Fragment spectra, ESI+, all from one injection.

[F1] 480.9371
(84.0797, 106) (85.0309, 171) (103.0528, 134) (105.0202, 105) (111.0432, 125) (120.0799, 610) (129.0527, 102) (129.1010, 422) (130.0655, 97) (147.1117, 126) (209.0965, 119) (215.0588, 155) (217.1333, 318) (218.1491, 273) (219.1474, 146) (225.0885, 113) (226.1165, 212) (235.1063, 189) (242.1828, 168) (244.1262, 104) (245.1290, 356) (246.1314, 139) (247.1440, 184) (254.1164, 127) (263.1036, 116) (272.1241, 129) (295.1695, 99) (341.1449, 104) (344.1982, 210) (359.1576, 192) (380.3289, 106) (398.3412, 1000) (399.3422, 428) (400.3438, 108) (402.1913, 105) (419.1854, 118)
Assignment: Low-mass fragments fit 147.1117 C6H15N2O2+, 130.0655 C9H8N+, 120.0799 C8H10N+. It comes off at 5.8 min.

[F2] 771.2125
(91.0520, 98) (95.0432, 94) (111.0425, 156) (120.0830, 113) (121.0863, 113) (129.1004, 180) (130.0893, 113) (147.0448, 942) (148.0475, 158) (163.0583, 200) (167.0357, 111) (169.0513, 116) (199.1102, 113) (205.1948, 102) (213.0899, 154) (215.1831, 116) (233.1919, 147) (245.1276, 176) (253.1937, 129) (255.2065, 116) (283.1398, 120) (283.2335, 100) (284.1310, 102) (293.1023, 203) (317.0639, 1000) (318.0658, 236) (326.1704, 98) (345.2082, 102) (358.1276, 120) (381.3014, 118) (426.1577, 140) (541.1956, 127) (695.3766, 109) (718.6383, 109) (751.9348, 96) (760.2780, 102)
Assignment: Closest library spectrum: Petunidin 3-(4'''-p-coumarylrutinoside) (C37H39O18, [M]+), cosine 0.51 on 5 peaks; too weak to name it. Low-mass fragments fit 121.0863 C5H13O3+. It comes off at 5.9 min.

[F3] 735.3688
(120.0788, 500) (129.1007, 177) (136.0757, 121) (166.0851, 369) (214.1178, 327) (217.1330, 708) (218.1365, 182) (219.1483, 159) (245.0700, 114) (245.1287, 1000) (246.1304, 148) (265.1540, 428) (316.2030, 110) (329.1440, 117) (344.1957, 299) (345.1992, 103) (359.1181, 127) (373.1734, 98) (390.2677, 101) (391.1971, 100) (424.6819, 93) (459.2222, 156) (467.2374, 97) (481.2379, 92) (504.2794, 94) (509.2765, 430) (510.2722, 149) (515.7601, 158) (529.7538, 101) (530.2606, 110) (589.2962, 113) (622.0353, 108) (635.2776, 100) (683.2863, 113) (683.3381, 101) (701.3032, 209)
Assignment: Low-mass fragments fit 136.0757 C8H10NO+. It comes off at 6.0 min.

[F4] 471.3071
(93.0665, 91) [C2H9N2O2+] (95.0857, 59) [C7H11+] (96.0951, 66) (102.0916, 1000) [C5H12NO+] (102.1196, 89) (103.0621, 77) (110.0757, 77) (112.0826, 82) (115.0448, 71) (119.0697, 83) [C5H11O3+] (121.0994, 86) (123.1162, 321) [C9H15+] (124.1225, 93) (125.0332, 63) (127.0580, 137) (128.1054, 59) (129.1102, 63) (140.1167, 68) (144.0797, 65) [C10H10N+] (159.0990, 68) (161.1294, 60) (184.1688, 130) [C11H22NO+] (224.0247, 74) (254.1455, 63) (276.9243, 79) (285.1708, 79) [C15H25O5+] (287.2058, 68) (294.1537, 74) [C12H24NO7+] (296.1296, 60) (300.0224, 63) (306.0763, 63) (395.0740, 73) (400.1927, 82) (410.2066, 82) (424.3036, 69) (471.3065, 520) [C24H43N2O7+ precursor]
Assignment: Ion formula probably C24H43N2O7+. A better scan would help confirm this. Estimated probability 0.74. It comes off at 6.4 min.

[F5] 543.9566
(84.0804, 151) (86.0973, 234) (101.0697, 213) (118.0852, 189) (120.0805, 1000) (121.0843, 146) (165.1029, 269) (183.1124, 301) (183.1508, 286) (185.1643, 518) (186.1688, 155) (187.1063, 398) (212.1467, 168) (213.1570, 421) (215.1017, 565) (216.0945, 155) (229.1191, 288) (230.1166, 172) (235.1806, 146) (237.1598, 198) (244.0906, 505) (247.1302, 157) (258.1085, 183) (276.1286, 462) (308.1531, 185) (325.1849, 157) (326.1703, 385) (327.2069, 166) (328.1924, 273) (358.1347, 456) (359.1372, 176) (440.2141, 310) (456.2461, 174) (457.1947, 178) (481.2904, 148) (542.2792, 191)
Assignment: Low-mass fragments fit 120.0805 C8H10N+, 118.0852 C5H12NO2+, 84.0804 C5H10N+. It comes off at 6.5 min.

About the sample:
Organism or sample type: Solanum tuberosum
MS platform: maXis Impact
This injection: treatment: Steamed; material: potato tuber; flesh color: Purple; strain: Purple Majesty; method: C18 reversed-phase, positive polarity, maXis Impact
Study: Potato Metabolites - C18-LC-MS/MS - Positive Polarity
Keywords: Potato metabolites
